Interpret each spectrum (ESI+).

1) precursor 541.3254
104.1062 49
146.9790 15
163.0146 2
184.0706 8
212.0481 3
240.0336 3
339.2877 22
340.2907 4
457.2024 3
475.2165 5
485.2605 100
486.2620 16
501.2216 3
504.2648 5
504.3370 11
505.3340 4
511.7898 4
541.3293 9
Neutral losses: C4H8 to 485.2605. Fragments with one fitting formula: 104.1062 C5H14NO+. Retention 381 s.

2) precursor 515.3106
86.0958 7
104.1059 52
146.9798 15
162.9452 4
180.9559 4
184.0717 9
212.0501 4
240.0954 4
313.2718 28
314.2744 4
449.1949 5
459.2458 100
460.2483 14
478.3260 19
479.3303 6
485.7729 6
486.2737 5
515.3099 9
Neutral losses: C4H8 to 459.2458. Fragments with one fitting formula: 104.1059 C5H14NO+, 86.0958 C5H12N+. Retention 371 s.

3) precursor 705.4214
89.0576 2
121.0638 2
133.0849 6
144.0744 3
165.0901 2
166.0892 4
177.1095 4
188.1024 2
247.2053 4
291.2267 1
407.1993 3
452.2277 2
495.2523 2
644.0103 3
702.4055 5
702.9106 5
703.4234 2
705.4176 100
Fragments with one fitting formula: 165.0901 C10H13O2+, 121.0638 C8H9O+. Retention 393 s.

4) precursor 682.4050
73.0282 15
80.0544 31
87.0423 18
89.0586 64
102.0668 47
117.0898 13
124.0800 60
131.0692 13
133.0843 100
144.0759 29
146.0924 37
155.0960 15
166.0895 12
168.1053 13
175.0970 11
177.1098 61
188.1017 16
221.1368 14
Fragments with one fitting formula: 131.0692 C6H11O3+, 117.0898 C6H13O2+, 89.0586 C4H9O2+, 73.0282 C3H5O2+. Retention 313 s.

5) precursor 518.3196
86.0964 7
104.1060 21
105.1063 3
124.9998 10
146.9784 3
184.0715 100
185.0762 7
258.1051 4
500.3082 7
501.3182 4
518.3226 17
Assigned ions: 184.0715 C5H15NO4P+, 104.1060 C5H14NO+. Likely formula C26H48NO7P ([M+H]+, ion C26H49NO7P+). Class: Glycerophospholipids. Retention 348 s.

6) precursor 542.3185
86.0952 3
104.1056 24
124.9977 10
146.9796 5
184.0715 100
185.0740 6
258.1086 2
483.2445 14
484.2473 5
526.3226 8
Best ion formula, uncertain: C26H50NNaO7P+. Retention 364 s.

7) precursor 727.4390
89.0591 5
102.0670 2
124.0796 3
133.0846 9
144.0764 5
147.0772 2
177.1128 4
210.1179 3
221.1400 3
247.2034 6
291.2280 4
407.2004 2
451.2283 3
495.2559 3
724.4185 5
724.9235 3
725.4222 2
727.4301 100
Fragments with one fitting formula: 89.0591 C4H9O2+. Retention 392 s.

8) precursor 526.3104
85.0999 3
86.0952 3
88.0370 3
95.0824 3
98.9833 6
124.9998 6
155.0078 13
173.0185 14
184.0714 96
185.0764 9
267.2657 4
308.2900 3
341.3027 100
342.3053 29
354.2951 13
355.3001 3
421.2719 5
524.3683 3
A weak lead: LPS 18:0, C24H48NO9P, [M+H]+. This scan alone may not settle the call. Retention 393 s.

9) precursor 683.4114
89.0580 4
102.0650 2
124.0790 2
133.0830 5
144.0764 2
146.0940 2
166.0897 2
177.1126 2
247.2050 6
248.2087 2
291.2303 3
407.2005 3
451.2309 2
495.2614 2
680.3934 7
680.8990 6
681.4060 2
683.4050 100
Fragments with one fitting formula: 102.0650 C3H8N3O+. Retention 393 s.

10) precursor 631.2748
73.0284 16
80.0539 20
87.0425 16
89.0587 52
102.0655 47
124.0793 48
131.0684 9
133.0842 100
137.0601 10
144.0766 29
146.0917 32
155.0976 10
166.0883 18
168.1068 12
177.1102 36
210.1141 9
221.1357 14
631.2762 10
Fragments with one fitting formula: 102.0655 C3H8N3O+, 89.0587 C4H9O2+, 73.0284 C3H5O2+. Retention 310 s.

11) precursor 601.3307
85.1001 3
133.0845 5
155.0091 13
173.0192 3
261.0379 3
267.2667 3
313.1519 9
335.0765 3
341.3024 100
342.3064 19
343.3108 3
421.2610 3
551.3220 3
Fragment formulas: 341.3024 C21H41O3+, 155.0091 C3H8O5P+. Probably LPI 18:0, C27H53O12P, as [M+H]+. Retention 388 s.

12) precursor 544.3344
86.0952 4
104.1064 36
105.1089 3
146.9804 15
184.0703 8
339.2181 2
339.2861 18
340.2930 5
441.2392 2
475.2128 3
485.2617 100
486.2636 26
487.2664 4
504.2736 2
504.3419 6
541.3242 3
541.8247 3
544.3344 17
Assigned ions: 504.3419 C26H51NO6P+, 339.2861 C21H39O3+, 146.9804 C2H5NaO4P+, 104.1064 C5H14NO+, 86.0952 C5H12N+. The ion is C26H52NNaO7P+. Retention 380 s.

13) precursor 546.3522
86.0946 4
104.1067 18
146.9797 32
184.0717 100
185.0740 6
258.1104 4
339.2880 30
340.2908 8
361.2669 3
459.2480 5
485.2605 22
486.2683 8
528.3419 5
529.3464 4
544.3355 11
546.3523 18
Main product ions: 528.3419 C28H51NO6P+, 459.2480 C23H40O7P+, 184.0717 C5H15NO4P+, 104.1067 C5H14NO+. Likely formula C28H52NO7P ([M+H]+, ion C28H53NO7P+). Class: Glycerophospholipids. Retention 375 s.

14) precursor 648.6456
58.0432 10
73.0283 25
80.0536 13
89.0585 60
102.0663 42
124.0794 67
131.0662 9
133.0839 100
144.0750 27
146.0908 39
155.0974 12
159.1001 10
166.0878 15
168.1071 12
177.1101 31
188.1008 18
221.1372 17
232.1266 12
Fragments with one fitting formula: 159.1001 C8H15O3+, 144.0750 C5H10N3O2+, 89.0585 C4H9O2+, 73.0283 C3H5O2+. Retention 313 s.

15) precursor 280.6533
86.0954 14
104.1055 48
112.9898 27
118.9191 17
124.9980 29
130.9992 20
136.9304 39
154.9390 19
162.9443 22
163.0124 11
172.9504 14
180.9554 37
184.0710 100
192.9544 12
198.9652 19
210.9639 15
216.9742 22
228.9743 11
Reads as inorganic or metal-containing ion. This scan alone may not settle the call. Retention 381 s.

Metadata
Source: Homo sapiens
MS platform: impact
Material: intestinal biopsy
Clinical group: inflammatory bowel disease
